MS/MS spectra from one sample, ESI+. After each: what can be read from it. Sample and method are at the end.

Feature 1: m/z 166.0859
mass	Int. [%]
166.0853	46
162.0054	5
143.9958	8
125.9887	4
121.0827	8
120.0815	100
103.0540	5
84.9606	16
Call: [M+H]+ of C9H11NO2, probably Phenylalanine, NC(Cc1ccccc1)C(=O)O. Class: Carboxylic acids and derivatives. A better scan would help confirm this. tR 0.5 min.
Assigned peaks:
  103.0540 C8H7+ (CH5NO2 lost)
  120.0815 C8H10N+ phenylalanine immonium
  166.0853 C9H12NO2+ precursor
Candidates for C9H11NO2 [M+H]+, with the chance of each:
  Phenylalanine, NC(Cc1ccccc1)C(=O)O (86%)
  none of these (14%)

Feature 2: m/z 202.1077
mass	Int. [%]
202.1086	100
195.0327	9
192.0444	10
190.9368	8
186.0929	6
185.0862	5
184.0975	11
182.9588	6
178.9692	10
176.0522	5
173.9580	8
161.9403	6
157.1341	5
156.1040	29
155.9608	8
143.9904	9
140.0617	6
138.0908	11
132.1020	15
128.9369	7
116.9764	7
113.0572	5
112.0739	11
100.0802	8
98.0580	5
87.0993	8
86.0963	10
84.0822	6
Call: Ion C9H16NO4+, likely [M+H]+ of C9H15NO4; structure open. tR 0.6 min.

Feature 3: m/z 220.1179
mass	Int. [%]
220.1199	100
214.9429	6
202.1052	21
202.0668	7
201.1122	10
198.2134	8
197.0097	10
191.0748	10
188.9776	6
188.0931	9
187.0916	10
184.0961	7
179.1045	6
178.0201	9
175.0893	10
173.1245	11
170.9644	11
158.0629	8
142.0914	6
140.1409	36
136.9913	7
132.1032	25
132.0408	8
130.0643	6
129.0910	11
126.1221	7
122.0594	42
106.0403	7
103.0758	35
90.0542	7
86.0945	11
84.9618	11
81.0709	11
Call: Tentatively pantothenic acid, CC(C)(CO)C(O)C(=O)NCCC(=O)O (C9H17NO5, [M+H]+). tR 0.6 min.

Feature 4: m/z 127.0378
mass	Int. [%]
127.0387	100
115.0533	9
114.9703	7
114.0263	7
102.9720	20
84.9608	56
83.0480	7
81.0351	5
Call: Likely inorganic or metal-containing ion. A better scan would help confirm this. tR 0.6 min.

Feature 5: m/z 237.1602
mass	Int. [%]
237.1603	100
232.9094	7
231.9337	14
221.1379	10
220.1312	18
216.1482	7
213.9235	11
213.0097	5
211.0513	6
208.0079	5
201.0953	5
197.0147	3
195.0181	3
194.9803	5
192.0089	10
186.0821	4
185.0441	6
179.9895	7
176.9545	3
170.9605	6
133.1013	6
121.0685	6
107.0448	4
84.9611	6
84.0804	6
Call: Tentative composition C13H21N2O2+. tR 0.7 min.

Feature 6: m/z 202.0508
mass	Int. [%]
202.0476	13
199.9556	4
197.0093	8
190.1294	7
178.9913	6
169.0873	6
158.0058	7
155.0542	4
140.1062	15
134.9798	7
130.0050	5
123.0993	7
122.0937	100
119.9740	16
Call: Tentatively Cyclamate, O=S(=O)(O)NC1CCCCC1 (C6H13NO3S, [M+Na]+). A better scan would help confirm this. tR 0.8 min.
Assigned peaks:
  122.0937 C6H13NNa+ (SO3 lost)
Candidates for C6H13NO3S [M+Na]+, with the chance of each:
  Cyclamate, O=S(=O)(O)NC1CCCCC1 (59%)
  none of these (41%)

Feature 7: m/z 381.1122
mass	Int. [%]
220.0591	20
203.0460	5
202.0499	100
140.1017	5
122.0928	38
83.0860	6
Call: Ion formula C12H26N2NaO6S2+; adduct and structure open. tR 0.9 min.

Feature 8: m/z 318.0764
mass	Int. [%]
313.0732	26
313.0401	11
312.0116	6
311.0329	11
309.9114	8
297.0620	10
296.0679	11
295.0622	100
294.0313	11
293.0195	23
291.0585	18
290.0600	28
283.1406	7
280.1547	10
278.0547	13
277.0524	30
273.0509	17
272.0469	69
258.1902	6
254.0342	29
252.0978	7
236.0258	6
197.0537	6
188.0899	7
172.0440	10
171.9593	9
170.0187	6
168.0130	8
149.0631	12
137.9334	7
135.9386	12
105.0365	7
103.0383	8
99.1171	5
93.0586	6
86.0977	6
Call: By mass alone: 103.0383 C4H7O3+, 99.1171 C7H15+, 86.0977 C5H12N+. No confident formula. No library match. tR 0.9 min.

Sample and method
Organism: Homo sapiens
MS platform: impact
Sample: extract: ethanol-water (9:1); method: C18 reverse phase, ESI positive, Maxis Impact HD; time: day 0; clinical group: healthy; material: feces
Study: Malawi Legume Study
